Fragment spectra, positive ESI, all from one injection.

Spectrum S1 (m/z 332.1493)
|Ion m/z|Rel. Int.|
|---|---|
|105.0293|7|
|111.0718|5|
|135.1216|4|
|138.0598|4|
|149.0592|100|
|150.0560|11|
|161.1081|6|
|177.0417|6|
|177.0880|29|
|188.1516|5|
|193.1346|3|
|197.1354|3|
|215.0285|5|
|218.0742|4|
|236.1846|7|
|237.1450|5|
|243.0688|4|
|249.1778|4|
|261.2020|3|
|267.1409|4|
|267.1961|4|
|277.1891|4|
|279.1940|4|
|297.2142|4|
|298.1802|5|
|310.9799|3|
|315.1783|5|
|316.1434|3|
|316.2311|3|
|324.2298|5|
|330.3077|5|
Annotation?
Ion formula probably C18H22NO5+. RT 4.3 min.
Annotated peaks: 150.0560 C8H8NO2+; 149.0592 C9H9O2+
Structure candidates for C18H18O5 [M+NH4]+, most likely first: Diethylene glycol dibenzoate, O=C(OCCOCCOC(=O)c1ccccc1)c1ccccc1, p=15%; something else, p=85%

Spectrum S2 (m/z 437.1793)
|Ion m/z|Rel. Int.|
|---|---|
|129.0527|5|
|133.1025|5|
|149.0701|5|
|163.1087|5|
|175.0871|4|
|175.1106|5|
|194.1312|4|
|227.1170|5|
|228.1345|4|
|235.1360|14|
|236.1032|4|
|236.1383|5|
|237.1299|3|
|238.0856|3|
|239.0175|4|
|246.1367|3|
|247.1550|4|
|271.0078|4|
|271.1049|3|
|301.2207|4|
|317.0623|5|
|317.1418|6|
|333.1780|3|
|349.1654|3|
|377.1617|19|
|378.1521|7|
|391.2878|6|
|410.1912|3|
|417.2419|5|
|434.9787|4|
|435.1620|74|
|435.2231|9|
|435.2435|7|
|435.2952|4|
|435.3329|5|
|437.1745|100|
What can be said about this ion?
Ion formula probably C20H30NaO9+. A better scan would help confirm this. RT 4.3 min.

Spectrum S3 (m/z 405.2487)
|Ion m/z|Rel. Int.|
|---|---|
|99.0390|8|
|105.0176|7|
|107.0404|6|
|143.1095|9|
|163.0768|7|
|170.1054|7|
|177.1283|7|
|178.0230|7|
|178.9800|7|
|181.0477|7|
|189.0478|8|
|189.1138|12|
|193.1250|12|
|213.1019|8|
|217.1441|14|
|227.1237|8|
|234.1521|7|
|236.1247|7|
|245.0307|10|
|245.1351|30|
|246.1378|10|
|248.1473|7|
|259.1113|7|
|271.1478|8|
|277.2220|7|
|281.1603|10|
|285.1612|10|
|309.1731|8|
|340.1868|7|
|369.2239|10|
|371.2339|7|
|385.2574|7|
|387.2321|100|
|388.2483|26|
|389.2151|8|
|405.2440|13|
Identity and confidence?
Ion formula C20H37O8+; adduct and structure open. A better scan would help confirm this. Some main peaks are unassigned, so the spectrum may be mixed. RT 4.2 min.

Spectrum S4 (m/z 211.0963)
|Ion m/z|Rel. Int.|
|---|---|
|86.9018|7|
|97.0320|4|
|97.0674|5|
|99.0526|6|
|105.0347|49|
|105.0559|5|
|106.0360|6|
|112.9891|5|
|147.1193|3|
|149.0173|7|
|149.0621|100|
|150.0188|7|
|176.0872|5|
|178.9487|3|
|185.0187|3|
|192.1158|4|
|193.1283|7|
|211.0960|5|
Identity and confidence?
Ion formula C11H15O4+; adduct and structure open. A better scan would help confirm this. Some main peaks are unassigned, so the spectrum may be mixed. RT 4.4 min.

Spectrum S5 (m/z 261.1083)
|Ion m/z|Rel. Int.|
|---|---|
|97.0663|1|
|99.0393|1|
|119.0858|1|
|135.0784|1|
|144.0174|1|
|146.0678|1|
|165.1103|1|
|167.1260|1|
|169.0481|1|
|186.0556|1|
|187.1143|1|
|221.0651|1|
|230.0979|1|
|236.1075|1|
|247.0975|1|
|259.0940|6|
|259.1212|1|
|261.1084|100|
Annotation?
Ion formula probably C13H18NaO4+. A better scan would help confirm this. RT 4.3 min.

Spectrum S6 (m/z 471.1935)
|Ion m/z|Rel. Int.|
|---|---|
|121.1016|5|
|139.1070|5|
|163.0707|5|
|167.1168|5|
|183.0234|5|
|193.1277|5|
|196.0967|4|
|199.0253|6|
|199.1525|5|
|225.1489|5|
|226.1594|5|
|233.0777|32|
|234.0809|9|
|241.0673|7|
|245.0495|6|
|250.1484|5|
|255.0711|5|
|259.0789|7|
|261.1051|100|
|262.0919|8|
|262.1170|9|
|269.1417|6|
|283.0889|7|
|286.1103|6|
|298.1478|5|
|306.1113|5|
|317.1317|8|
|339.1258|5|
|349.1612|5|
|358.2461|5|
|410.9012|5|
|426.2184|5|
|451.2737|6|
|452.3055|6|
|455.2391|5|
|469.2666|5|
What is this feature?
Ion formula probably C24H32NaO8+. A better scan would help confirm this. Some main peaks are unassigned, so the spectrum may be mixed. RT 4.3 min.

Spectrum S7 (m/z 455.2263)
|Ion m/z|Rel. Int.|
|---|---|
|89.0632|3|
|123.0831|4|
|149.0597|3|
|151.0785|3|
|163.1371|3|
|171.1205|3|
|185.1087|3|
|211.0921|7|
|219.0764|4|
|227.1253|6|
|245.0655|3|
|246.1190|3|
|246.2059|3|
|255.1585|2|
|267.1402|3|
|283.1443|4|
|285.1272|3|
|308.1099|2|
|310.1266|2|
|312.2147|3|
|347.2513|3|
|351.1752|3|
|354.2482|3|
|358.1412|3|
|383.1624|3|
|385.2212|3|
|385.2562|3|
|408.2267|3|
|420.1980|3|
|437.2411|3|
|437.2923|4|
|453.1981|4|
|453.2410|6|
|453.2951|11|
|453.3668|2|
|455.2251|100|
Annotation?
Ion formula probably C21H36NaO9+. This ion alone may not settle the call. RT 4.3 min.

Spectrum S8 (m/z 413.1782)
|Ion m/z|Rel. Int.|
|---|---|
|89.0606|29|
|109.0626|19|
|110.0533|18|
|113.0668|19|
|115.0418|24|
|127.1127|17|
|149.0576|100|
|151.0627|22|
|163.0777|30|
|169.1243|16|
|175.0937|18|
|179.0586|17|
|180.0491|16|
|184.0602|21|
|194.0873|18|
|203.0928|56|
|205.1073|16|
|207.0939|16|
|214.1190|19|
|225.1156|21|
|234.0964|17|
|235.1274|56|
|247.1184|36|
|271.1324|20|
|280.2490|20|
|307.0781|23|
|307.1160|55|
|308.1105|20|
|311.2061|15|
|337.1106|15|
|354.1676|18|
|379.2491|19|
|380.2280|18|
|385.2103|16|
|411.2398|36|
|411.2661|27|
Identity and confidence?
Ion formula probably C18H30NaO9+. This spectrum alone may not be enough to confirm it. Some main peaks are unassigned, so the spectrum may be mixed. RT 4.2 min.

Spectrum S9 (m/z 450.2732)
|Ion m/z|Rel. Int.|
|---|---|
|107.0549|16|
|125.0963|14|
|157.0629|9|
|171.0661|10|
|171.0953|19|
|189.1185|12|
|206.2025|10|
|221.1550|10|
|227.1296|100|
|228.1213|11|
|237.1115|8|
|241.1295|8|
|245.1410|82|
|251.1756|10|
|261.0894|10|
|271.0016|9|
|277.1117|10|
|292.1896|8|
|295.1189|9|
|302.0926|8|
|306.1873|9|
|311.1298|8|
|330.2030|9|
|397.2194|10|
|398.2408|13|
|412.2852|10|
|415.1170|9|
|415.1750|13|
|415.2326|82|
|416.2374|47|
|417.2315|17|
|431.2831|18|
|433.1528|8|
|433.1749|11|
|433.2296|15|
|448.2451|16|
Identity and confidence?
Ion formula C21H40NO9+; adduct and structure open. Class: Glycerolipids. A better scan would help confirm this. RT 4.3 min.
Annotated peaks: 415.2326 C21H35O8+ (loss of H2O + NH3); 398.2408 C17H36NO9+ (loss of C4H4); 397.2194 C21H33O7+ (loss of 2 H2O + NH3); 241.1295 C9H21O7+; 237.1115 C13H17O4+; 228.1213 C11H18NO4+; 227.1296 C12H19O4+; 221.1550 C14H21O2+; 171.0661 C8H11O4+; 125.0963 C8H13O+

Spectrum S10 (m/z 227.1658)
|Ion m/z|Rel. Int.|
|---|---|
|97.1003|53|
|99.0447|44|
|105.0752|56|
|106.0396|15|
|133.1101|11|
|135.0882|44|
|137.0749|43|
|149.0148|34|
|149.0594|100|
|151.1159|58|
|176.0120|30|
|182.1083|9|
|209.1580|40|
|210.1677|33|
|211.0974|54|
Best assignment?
Ion formula probably C13H23O3+. A better scan would help confirm this. RT 4.3 min.

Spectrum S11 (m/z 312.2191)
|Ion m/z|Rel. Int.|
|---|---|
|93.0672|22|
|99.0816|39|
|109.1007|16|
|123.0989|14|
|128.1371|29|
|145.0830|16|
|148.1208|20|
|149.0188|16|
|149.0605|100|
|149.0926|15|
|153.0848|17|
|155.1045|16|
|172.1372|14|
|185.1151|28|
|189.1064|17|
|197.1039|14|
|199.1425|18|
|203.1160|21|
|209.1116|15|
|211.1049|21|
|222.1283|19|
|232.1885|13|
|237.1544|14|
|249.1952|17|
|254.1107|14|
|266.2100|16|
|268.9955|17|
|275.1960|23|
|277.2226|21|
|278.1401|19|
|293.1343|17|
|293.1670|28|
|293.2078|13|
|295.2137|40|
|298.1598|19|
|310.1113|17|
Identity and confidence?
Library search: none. Ranked ion formulas (unconfirmed): C17H30NO4+ 0.13. RT 4.2 min.

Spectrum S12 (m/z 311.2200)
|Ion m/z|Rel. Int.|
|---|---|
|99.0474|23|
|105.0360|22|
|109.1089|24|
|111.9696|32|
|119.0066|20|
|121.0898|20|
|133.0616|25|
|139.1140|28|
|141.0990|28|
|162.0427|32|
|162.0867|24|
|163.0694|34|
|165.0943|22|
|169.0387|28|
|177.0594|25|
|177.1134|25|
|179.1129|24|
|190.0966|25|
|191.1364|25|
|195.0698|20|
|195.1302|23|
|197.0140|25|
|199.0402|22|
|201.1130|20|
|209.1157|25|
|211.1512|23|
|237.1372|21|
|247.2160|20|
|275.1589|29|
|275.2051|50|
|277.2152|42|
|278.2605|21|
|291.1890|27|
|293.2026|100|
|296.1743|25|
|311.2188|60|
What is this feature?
Ion formula C18H31O4+; adduct and structure open. A better scan would help confirm this. Some main peaks are unassigned, so the spectrum may be mixed. RT 4.4 min.

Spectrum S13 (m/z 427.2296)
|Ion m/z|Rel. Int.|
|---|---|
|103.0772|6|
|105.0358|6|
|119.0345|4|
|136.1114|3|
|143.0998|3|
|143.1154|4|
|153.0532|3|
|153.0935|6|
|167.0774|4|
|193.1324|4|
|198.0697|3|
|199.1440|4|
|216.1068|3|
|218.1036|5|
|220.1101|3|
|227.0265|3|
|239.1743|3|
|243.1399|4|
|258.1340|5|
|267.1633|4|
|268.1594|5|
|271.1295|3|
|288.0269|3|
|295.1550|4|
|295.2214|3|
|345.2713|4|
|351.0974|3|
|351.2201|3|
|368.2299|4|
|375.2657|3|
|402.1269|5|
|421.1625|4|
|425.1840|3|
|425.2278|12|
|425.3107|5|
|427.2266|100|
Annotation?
Ion formula C20H36NaO8+; adduct and structure open. This ion alone may not settle the call. RT 4.2 min.

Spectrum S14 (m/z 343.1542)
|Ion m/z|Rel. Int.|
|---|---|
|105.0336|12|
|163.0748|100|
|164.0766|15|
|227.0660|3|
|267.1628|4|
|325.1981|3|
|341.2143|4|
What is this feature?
[M+H]+ of C20H22O5; best candidate, uncertain: Di(propylene glycol) dibenzoate, CC(COCC(C)OC(=O)c1ccccc1)OC(=O)c1ccccc1. A better scan would help confirm this. RT 4.4 min.
Annotated peaks: 163.0748 C10H11O2+; 105.0336 C7H5O+
Structure candidates for C20H22O5 [M+H]+, most likely first: Di(propylene glycol) dibenzoate, CC(COCC(C)OC(=O)c1ccccc1)OC(=O)c1ccccc1, p=56%; 2-(2-benzoyloxypropoxy)propyl benzoate, CC(COC(=O)c1ccccc1)OCC(C)OC(=O)c1ccccc1, p=3%; something else, p=41%

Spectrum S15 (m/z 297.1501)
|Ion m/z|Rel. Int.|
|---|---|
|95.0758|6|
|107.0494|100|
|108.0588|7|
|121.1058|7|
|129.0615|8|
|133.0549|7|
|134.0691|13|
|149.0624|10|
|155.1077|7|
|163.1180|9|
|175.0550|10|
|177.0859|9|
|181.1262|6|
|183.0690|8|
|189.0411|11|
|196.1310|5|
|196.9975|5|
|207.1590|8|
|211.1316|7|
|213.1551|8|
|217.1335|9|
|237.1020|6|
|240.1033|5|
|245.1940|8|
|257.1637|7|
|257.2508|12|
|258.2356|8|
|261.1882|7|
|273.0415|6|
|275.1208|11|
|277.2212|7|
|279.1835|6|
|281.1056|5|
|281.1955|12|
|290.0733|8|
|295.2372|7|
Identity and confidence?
Likely formula C19H20O3 ([M+H]+, ion C19H21O3+). A better scan would help confirm this. RT 4.4 min.
Annotated peaks: 155.1077 C9H15O2+; 107.0494 C7H7O+
Structure candidates for C19H20O3 [M+H]+, most likely first: Platyphyllenone, O=C(C=CCCc1ccc(O)cc1)CCc1ccc(O)cc1, p=25%; something else, p=75%

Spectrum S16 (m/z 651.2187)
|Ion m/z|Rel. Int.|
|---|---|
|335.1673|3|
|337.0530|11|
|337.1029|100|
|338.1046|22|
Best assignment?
Ion formula probably C36H36NaO10+. A better scan would help confirm this. RT 4.4 min.

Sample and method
Source: Homo sapiens
Instrument: maXis
Study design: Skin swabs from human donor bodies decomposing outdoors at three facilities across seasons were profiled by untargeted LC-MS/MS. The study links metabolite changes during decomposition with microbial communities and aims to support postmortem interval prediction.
Treatment: decomposition of donor body outdoors
Method: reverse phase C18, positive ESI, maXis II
Extract: 80% methanol
Material: skin swab
Clinical group: deceased
Data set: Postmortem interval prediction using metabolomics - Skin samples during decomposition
